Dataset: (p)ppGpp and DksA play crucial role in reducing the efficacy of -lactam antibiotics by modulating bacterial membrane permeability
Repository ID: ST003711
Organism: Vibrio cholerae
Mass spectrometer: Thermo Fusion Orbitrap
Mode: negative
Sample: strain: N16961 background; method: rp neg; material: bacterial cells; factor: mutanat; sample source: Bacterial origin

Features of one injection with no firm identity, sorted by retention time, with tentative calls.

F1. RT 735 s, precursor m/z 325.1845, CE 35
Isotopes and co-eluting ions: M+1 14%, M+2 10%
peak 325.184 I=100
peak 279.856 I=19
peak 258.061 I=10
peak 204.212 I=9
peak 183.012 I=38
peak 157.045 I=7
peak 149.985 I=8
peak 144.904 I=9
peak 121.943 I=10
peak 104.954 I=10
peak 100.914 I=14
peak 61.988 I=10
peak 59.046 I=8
Best ion formula, uncertain: C18H29O3S-.

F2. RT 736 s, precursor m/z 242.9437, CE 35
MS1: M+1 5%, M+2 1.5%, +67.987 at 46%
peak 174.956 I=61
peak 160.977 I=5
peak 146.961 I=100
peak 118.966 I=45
Reads as inorganic or metal-containing ion.

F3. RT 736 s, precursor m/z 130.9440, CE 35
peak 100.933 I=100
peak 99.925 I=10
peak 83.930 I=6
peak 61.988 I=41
Reads as inorganic or metal-containing ion.
